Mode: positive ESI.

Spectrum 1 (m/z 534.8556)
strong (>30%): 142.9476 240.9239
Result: Probably not a sample metabolite as such: salt cluster ion, C4H4O12F6P2Na5+.

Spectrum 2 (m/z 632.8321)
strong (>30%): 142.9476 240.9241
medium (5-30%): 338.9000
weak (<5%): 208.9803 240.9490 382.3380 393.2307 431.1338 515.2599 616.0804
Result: Probably not a sample metabolite as such: salt cluster ion, C4H11O20P3Na7+.

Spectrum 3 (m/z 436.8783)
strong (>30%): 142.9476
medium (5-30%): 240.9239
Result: Probably not a sample metabolite as such: salt cluster ion, C4H11O12P2Na2K2+.

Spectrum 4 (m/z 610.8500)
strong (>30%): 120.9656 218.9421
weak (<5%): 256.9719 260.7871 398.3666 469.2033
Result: Reads as inorganic or metal-containing ion.

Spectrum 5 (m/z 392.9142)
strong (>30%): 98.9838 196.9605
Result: Reads as inorganic or metal-containing ion.

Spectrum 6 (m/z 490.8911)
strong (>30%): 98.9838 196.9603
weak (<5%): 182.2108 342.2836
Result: Reads as inorganic or metal-containing ion.

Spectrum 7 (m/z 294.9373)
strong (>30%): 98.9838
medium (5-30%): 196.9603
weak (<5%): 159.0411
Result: Reads as inorganic or metal-containing ion. A better scan would help confirm this.

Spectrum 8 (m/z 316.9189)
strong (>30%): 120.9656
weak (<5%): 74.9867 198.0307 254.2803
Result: Reads as inorganic or metal-containing ion.

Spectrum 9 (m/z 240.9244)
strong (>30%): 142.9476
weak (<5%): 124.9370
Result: Probably not a sample metabolite as such: salt cluster ion, C2H5O6PNa2K+. A better scan would help confirm this.

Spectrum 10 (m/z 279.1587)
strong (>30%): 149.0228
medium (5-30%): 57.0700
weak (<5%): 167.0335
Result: Tentatively Dibutyl phthalate, CCCCOC(=O)c1ccccc1C(=O)OCCCC or a related isomer (C16H22O4, [M+H]+).
Annotated peaks: 149.0228 = C8H5O3+ | 57.0700 = C4H9+
Ranked candidates for C16H22O4 [M+H]+: Dibutyl phthalate, CCCCOC(=O)c1ccccc1C(=O)OCCCC, p=0.55 | Diisobutyl phthalate, CC(C)COC(=O)c1ccccc1C(=O)OCC(C)C, p=0.11 | something else, p=0.34

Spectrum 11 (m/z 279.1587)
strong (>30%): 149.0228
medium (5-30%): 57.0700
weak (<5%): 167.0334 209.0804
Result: Tentatively Dibutyl phthalate, CCCCOC(=O)c1ccccc1C(=O)OCCCC or a related isomer (C16H22O4, [M+H]+).
Annotated peaks: 149.0228 = C8H5O3+ | 57.0700 = C4H9+
Ranked candidates for C16H22O4 [M+H]+: Dibutyl phthalate, CCCCOC(=O)c1ccccc1C(=O)OCCCC, p=0.55 | Diisobutyl phthalate, CC(C)COC(=O)c1ccccc1C(=O)OCC(C)C, p=0.11 | something else, p=0.34

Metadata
Species: Homo sapiens
Mass spectrometer: Thermo Q Exactive Orbitrap
Preparation in this study: Monophasic extraction of cell plates with butanol-methanol 1:1; reversed-phase Acquity CSH C18 (100 x 2.1 mm, 1.7 um) on Q Exactive Orbitrap, positive mode.
Sample: extract: butanol-methanol 1:1; material: prostate cancer cells; genotype: empty vector control; strain: CWR22res; chromatography: Reversed phase; Acquity CSH C18 (100 x 2.1mm, 1.7um)
Data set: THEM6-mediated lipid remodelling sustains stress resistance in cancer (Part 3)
